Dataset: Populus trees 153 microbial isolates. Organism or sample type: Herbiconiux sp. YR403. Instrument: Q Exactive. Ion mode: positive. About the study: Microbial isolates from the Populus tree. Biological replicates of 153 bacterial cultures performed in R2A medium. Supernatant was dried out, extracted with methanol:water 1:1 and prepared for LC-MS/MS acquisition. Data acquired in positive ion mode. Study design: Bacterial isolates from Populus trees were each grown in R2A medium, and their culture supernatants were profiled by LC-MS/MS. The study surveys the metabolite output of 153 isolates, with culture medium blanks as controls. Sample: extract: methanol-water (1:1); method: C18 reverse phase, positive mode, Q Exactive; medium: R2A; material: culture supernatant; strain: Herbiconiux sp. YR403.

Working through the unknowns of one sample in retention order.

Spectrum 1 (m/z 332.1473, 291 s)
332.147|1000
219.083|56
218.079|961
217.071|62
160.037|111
Ion formula probably C16H23NNaO5+.
Fragment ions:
160.037 = C7H7NNaO2+
218.079 = C10H13NNaO3+
332.147 = C16H23NNaO5+ precursor

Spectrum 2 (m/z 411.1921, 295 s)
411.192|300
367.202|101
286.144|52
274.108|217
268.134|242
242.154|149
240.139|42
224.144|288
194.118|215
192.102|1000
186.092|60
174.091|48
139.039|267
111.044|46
Likely formula C23H26N2O5 ([M+H]+, ion C23H27N2O5+).
Fragment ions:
111.044 = C6H7O2+
139.039 = C7H7O3+
174.091 = C11H12NO+
186.092 = C12H12NO+
192.102 = C11H14NO2+
194.118 = C11H16NO2+
224.144 = C16H18N+
240.139 = C16H18NO+
242.154 = C16H20NO+
268.134 = C17H18NO2+
274.108 = C15H16NO4+
286.144 = C17H20NO3+
367.202 = C22H27N2O3+
411.192 = C23H27N2O5+ precursor

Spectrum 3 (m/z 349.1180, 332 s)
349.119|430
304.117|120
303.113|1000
Ion formula probably C20H17N2O4+.
Fragment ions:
303.113 = C19H15N2O2+
349.119 = C20H17N2O4+ precursor

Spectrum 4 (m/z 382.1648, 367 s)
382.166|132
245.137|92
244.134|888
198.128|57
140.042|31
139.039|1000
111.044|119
Ion formula probably C22H24NO5+.
Fragment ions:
111.044 = C6H7O2+
139.039 = C7H7O3+
198.128 = C14H16N+
244.134 = C15H18NO2+
382.166 = C22H24NO5+ precursor

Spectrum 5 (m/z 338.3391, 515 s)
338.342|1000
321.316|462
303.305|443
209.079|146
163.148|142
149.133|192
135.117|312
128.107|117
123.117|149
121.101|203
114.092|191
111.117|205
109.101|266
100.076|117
Fragments with one fitting formula: 135.117 C10H15+, 128.107 C7H14NO+, 123.117 C9H15+, 121.101 C9H13+, 114.092 C6H12NO+, 111.117 C8H15+, 109.101 C8H13+, 100.076 C5H10NO+.
